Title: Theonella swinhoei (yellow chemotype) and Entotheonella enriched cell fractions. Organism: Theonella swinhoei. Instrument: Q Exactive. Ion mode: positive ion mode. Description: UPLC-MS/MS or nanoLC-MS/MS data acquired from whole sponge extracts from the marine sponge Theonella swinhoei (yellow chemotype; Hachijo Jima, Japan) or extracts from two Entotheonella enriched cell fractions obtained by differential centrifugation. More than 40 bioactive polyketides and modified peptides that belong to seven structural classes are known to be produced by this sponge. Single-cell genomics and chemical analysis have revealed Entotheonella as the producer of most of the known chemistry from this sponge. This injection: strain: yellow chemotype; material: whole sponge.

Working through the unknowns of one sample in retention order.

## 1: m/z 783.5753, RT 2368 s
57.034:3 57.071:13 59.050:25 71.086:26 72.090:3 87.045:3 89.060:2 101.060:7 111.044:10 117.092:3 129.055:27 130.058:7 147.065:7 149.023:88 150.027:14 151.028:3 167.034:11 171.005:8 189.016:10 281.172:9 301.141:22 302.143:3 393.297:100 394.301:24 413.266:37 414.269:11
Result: By mass alone: 129.055 C6H9O3+, 111.044 C6H7O2+, 101.060 C5H9O2+, 71.086 C5H11+, 59.050 C3H7O+.

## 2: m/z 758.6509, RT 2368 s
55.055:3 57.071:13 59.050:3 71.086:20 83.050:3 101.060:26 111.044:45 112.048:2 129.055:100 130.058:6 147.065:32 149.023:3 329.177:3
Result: By mass alone: 129.055 C6H9O3+, 111.044 C6H7O2+, 101.060 C5H9O2+, 71.086 C5H11+.

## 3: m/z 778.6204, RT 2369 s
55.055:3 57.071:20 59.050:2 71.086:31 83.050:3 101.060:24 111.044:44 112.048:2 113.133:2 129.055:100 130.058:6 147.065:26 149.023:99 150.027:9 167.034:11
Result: By mass alone: 129.055 C6H9O3+, 111.044 C6H7O2+, 101.060 C5H9O2+, 71.086 C5H11+, 57.071 C4H9+.

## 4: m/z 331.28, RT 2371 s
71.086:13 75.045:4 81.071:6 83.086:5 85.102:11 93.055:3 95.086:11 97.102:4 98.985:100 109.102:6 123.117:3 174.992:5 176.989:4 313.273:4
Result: By mass alone: 109.102 C8H13+, 95.086 C7H11+, 85.102 C6H13+, 83.086 C6H11+, 81.071 C6H9+, 71.086 C5H11+.

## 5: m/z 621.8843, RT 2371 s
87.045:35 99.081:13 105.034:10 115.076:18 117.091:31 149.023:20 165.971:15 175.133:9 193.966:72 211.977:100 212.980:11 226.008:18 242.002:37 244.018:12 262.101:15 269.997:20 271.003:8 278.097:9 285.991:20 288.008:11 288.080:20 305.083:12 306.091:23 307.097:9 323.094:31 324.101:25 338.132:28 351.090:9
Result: By mass alone: 117.091 C6H13O2+, 115.076 C6H11O2+, 99.081 C6H11O+, 87.045 C4H7O2+.

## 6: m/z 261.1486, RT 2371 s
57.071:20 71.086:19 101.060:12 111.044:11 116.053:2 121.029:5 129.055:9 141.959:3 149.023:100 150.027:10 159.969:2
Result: By mass alone: 129.055 C6H9O3+, 111.044 C6H7O2+, 101.060 C5H9O2+, 71.086 C5H11+.

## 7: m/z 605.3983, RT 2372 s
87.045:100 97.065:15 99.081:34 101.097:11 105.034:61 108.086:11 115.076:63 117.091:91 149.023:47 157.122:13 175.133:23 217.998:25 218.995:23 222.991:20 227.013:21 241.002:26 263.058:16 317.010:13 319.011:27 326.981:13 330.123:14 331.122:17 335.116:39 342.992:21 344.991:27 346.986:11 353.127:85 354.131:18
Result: By mass alone: 117.091 C6H13O2+, 115.076 C6H11O2+, 101.097 C6H13O+, 99.081 C6H11O+, 97.065 C6H9O+, 87.045 C4H7O2+.

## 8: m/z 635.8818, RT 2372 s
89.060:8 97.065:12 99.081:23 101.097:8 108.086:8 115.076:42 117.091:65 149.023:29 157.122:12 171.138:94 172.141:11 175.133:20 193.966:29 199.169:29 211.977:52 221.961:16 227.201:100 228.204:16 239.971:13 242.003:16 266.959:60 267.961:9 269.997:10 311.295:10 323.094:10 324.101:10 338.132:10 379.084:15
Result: By mass alone: 117.091 C6H13O2+, 115.076 C6H11O2+, 101.097 C6H13O+, 99.081 C6H11O+, 97.065 C6H9O+, 89.060 C4H9O2+.

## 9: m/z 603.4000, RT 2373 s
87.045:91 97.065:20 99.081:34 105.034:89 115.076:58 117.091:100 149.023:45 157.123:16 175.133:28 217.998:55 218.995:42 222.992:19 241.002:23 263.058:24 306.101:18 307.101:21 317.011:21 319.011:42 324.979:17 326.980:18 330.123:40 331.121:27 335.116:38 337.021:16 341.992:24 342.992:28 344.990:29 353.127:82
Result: By mass alone: 157.123 C9H17O2+, 117.091 C6H13O2+, 115.076 C6H11O2+, 99.081 C6H11O+, 97.065 C6H9O+, 87.045 C4H7O2+.

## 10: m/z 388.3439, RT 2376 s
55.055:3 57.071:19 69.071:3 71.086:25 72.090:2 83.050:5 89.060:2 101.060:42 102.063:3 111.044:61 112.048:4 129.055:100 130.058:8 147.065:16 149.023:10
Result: By mass alone: 111.044 C6H7O2+, 101.060 C5H9O2+, 71.086 C5H11+, 57.071 C4H9+.

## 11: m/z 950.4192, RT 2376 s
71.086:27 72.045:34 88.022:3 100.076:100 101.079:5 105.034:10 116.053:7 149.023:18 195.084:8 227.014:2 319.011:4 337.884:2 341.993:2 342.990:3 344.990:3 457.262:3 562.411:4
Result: By mass alone: 100.076 C5H10NO+, 72.045 C3H6NO+, 71.086 C5H11+.

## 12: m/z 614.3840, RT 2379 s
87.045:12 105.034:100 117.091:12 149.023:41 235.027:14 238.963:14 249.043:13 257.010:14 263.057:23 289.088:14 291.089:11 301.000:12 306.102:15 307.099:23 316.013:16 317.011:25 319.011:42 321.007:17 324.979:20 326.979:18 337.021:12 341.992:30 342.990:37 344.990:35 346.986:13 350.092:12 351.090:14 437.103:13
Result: By mass alone: 117.091 C6H13O2+, 87.045 C4H7O2+.

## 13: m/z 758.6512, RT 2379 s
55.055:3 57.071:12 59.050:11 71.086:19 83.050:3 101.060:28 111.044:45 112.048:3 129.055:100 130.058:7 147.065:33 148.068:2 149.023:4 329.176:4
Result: By mass alone: 129.055 C6H9O3+, 111.044 C6H7O2+, 101.060 C5H9O2+, 71.086 C5H11+, 59.050 C3H7O+.

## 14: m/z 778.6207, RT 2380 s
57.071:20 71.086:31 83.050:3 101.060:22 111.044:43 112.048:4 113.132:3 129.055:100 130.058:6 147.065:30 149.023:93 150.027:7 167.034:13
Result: By mass alone: 129.055 C6H9O3+, 111.044 C6H7O2+, 101.060 C5H9O2+, 71.086 C5H11+, 57.071 C4H9+.

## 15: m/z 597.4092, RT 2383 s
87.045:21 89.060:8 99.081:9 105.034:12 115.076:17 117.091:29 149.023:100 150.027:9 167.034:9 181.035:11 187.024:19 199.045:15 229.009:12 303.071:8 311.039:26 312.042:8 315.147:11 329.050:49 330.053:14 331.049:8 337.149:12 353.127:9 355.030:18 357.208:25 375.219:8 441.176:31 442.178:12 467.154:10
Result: By mass alone: 117.091 C6H13O2+, 115.076 C6H11O2+, 99.081 C6H11O+, 89.060 C4H9O2+, 87.045 C4H7O2+.

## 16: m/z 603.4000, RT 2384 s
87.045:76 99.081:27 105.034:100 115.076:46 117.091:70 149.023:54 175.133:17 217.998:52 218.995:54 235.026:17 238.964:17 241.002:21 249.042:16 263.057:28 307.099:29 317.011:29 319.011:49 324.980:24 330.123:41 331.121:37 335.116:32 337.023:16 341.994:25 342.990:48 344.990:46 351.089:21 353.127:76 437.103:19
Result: By mass alone: 117.091 C6H13O2+, 115.076 C6H11O2+, 99.081 C6H11O+, 87.045 C4H7O2+.

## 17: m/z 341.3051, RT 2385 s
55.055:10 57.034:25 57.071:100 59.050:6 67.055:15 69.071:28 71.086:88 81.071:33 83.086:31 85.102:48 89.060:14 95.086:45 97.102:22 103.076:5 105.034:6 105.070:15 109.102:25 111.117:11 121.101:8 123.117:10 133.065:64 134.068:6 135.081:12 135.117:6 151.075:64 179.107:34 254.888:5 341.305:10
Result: By mass alone: 123.117 C9H15+, 121.101 C9H13+, 111.117 C8H15+, 109.102 C8H13+, 105.070 C8H9+, 103.076 C5H11O2+, 97.102 C7H13+, 95.086 C7H11+, 89.060 C4H9O2+, 85.102 C6H13+, 83.086 C6H11+, 81.071 C6H9+, 71.086 C5H11+, 69.071 C5H9+, 67.055 C5H7+, 59.050 C3H7O+.

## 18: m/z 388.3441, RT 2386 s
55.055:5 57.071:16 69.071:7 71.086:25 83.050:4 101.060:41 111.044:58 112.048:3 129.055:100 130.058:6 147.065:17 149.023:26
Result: By mass alone: 129.055 C6H9O3+, 111.044 C6H7O2+, 101.060 C5H9O2+, 71.086 C5H11+, 69.071 C5H9+.

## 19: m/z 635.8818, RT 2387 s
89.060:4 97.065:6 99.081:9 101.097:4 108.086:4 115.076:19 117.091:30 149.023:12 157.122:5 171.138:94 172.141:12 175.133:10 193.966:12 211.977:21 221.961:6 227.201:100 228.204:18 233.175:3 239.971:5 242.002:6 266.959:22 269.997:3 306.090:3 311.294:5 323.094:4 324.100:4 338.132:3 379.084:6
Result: By mass alone: 117.091 C6H13O2+, 115.076 C6H11O2+, 99.081 C6H11O+, 97.065 C6H9O+.
